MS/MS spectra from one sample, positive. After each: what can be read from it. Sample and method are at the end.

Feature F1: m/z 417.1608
221.081 , 100 C12H13O4+ (loss of C10H12O4) / 195.065 , 82 C10H11O4+ / 389.159 , 75 C21H25O7+ (loss of CO) / 249.077 , 18 C13H13O5+ (loss of C9H12O3) / 390.164 , 15 / 222.085 , 14 / 369.137 , 6 C21H21O6+ (loss of CH4O2) / 117.054 , 6 C5H9O3+ / 199.131 , 5 / 385.095 , 5 / 196.068 , 4 / 337.099 , 4 / 181.121 , 4 / 389.232 , 4
Interpretation: Tentative composition C22H25O8+. It comes off at 541 s.

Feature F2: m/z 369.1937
255.195 , 100 / 351.178 , 57 C17H28NaO6+ (loss of H2O) / 209.191 , 55 C14H25O+ (loss of C3H5NaO6) / 283.189 , 46 C14H28NaO4+ (loss of C3H2O3) / 237.183 , 44 C13H26NaO2+ (loss of C4H4O5) / 323.185 , 40 C16H28NaO5+ (loss of CH2O2) / 279.191 , 28 / 265.179 , 27 / 169.011 , 26 C5H6NaO5+ / 307.187 , 17 C16H28NaO4+ (loss of CH2O3) / 247.169 , 14 / 311.183 , 14 C15H28NaO5+ (loss of C2H2O2) / 324.188 , 11 / 275.163 , 10
Interpretation: Tentatively 3-Hydroxytetradecane-1,3,4-tricarboxylate, CCCCCCCCCCC(C(=O)O)C(O)(CCC(=O)O)C(=O)O or a related isomer (C17H30O7, [M+Na]+). Likely class: Carboxylic acids and derivatives. It comes off at 521 s.
Candidates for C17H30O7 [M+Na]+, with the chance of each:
- 3-Hydroxytetradecane-1,3,4-tricarboxylate, CCCCCCCCCCC(C(=O)O)C(O)(CCC(=O)O)C(=O)O: 44%
- 2-hydroxytetradecane-1,2,3-tricarboxylic acid, CCCCCCCCCCCC(C(=O)O)C(O)(CC(=O)O)C(=O)O: 13%
- 2,3-dihydroxy-2-tridecanoylbutanedioic acid, CCCCCCCCCCCCC(=O)C(O)(C(=O)O)C(O)C(=O)O: 6%
- 2-hydroxy-2-(2-oxo-2-undecoxyethyl)butanedioic acid, CCCCCCCCCCCOC(=O)CC(O)(CC(=O)O)C(=O)O: 4%
- 1-dodecoxyethane-1,1,2-tricarboxylic acid, CCCCCCCCCCCCOC(CC(=O)O)(C(=O)O)C(=O)O: 3%
- other: 30%

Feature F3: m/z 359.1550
195.066 , 100 C10H11O4+ (loss of C10H12O2) / 191.070 , 32 C11H11O3+ (loss of C9H12O3) / 196.068 , 11 / 192.073 , 5 / 163.074 , 2 / 341.138 , 1 / 180.043 , 1
Interpretation: Tentatively COc1cc(OC)c(C(=O)C=Cc2ccc(OC)c(OC)c2)c(OC)c1 or a related isomer (C20H22O6, [M+H]+). It comes off at 522 s.

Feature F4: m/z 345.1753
289.107 , 100 C16H17O5+ (loss of C4H8) / 303.123 , 78 C17H19O5+ (loss of C3H6) / 217.051 , 40 C12H9O4+ (loss of C8H16O) / 231.066 , 23 C13H11O4+ (loss of C7H14O) / 229.086 , 22 C14H13O3+ (loss of C6H12O2) / 215.071 , 22 C13H11O3+ (loss of C7H14O2) / 290.109 , 16 / 271.096 , 15 C16H15O4+ (loss of C4H10O) / 304.126 , 14 / 257.083 , 12 C15H13O4+ (loss of C5H12O) / 330.074 , 11 / 235.060 , 8 C12H11O5+ (loss of C8H14) / 218.052 , 5 / 271.128 , 5
Interpretation: Tentative composition C20H25O5+. It comes off at 546 s.

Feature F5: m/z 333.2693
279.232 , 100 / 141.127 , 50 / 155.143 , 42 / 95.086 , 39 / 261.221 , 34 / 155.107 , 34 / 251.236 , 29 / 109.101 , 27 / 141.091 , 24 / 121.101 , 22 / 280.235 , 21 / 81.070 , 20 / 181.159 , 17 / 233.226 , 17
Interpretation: Small ions: 121.101 C9H13+, 95.086 C7H11+, 81.070 C6H9+. It comes off at 527 s.

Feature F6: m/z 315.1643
297.149 , 100 C19H21O3+ (loss of H2O) / 241.086 , 78 C15H13O3+ (loss of C4H10O) / 255.102 , 66 C16H15O3+ (loss of C3H8O) / 298.151 , 16 / 242.089 , 12 / 256.105 , 9 / 257.118 , 9 C16H17O3+ (loss of C3H6O) / 223.076 , 6 / 215.070 , 3 / 201.054 , 2 / 237.092 , 2 / 258.121 , 1 / 224.080 , 1 / 209.153 , 1
Interpretation: Tentatively C=CC(C)(C)c1cc2cc3c(cc2oc1=O)OC(C(C)(C)O)C3 (C19H22O4, [M+H]+). It comes off at 533 s.
Candidates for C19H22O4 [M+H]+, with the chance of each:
- C=CC(C)(C)c1cc2cc3c(cc2oc1=O)OC(C(C)(C)O)C3: 55%
- C=CC(C)(C)c1cc2ccc3c(c2oc1=O)CC(C(C)(C)O)O3: 5%
- other: 40%

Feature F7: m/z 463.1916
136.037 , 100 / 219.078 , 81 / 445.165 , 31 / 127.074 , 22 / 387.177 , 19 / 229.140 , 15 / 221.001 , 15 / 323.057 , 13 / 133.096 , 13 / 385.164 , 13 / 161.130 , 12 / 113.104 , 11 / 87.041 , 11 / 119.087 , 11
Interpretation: Unassigned. It comes off at 526 s.

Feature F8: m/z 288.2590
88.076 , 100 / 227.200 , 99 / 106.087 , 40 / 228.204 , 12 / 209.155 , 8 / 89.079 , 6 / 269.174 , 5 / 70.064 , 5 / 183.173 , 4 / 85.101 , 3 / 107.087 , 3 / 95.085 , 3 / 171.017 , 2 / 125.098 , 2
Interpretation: Small ions: 88.076 C4H10NO+. It comes off at 525 s.

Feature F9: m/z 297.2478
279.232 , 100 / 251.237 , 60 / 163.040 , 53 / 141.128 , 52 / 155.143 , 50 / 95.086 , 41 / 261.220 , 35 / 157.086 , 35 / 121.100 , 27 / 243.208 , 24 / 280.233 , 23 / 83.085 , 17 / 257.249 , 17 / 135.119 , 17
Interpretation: Small ions: 95.086 C7H11+, 83.085 C6H11+. It comes off at 529 s.

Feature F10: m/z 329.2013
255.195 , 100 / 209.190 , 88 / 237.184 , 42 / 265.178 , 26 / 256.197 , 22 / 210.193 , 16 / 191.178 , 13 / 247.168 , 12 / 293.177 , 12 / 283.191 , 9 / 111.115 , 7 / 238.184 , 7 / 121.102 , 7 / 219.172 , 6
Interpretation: Mass differences fit 2 H2O to 293.177. Small ions: 121.102 C9H13+. It comes off at 521 s.

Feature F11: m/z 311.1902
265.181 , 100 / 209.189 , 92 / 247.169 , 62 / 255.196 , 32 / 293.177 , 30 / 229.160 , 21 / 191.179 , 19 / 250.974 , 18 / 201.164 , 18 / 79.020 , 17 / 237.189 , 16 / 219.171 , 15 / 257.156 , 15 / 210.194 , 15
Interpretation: Mass differences fit H2O to 293.177, 3 H2O to 257.156, C2H2O3 to 237.189. It comes off at 523 s.

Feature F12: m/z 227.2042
209.190 , 100 C14H25O+ (loss of H2O) / 191.180 , 99 C14H23+ (loss of 2 H2O) / 135.117 , 37 / 139.112 , 31 C9H15O+ (loss of C5H12O) / 97.101 , 30 C7H13+ (loss of C7H14O2) / 149.133 , 23 C11H17+ (loss of C3H10O2) / 125.097 , 23 C8H13O+ (loss of C6H14O) / 83.085 , 22 C6H11+ (loss of C8H16O2) / 153.126 , 21 / 192.187 , 19 / 95.087 , 19 / 210.192 , 18 / 167.141 , 18 / 121.102 , 16 C9H13+ (loss of C5H14O2)
Interpretation: Tentatively delta-Tetradecalactone, CCCCCCCCCC1CCCC(=O)O1 or a related isomer (C14H26O2, [M+H]+). It comes off at 525 s.
Candidates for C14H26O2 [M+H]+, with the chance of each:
- delta-Tetradecalactone, CCCCCCCCCC1CCCC(=O)O1: 36%
- gamma-Tetradecalactone, CCCCCCCCCCC1CCC(=O)O1: 7%
- 8-heptyloxocan-2-one, CCCCCCCC1CCCCCC(=O)O1: 4%
- other: 53%

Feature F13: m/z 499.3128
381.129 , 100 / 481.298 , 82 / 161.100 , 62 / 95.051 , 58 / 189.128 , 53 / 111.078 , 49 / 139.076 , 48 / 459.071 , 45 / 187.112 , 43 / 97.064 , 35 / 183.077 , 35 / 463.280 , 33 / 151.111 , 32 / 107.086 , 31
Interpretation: Composition C30H43O6+; not identified further. A better scan would help confirm this. Much of the strong signal is not assigned to this ion. It comes off at 518 s.

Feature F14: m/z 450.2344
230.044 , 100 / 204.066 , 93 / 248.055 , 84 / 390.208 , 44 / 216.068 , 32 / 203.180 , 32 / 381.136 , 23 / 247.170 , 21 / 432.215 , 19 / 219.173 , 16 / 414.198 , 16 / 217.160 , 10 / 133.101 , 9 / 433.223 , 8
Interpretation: Small ions: 133.101 C10H13+. Tentative formulas, best first: C24H36NO5S+ 0.23. It comes off at 519 s.

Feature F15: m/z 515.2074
352.173 , 100 C16H27NNaO6+ (loss of C8H5NO3) / 186.017 , 45 C8H5NNaO3+ / 287.063 , 23 C12H12N2NaO5+ / 251.126 , 22 / 124.037 , 13 C4H7NNaO2+ / 353.174 , 12 / 127.074 , 4 / 158.020 , 2 / 187.017 , 2 / 149.057 , 2 / 288.060 , 1 / 487.204 , 1 / 250.108 , 1 / 259.067 , 1
Interpretation: [M+Na]+ of C24H32N2O9; probably CCC(=NC(=O)c1cccc(NC=O)c1O)C(=O)OC(C)C(OC(=O)C(C)CC)C(CC)C(=O)O or a near isomer. A better scan would help confirm this. It comes off at 531 s.
Candidates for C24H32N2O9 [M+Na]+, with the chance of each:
- CCC(=NC(=O)c1cccc(NC=O)c1O)C(=O)OC(C)C(OC(=O)C(C)CC)C(CC)C(=O)O: 45%
- Antimycin A5b, CCC1C(=O)OC(C)C(NC(=O)c2cccc(NC=O)c2O)C(=O)OC(C)C1OC(=O)CC(C)C: 4%
- CCC(C)C(=O)OC1C(C)OC(=O)C(NC(=O)c2cccc(NC=O)c2O)C(C)OC(=O)C1CC: 3%
- other: 48%

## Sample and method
Mass spectrometer: Maxis II HD Bruker q-TOF
Preparation in this study: Natural product library plate 15 injected at 5 or 10 uL; Bruker Maxis II HD q-TOF, data-dependent MS/MS with varied filtering windows.
Method: filtering window 3 Da
Material: NIH natural products library plate 15
Title: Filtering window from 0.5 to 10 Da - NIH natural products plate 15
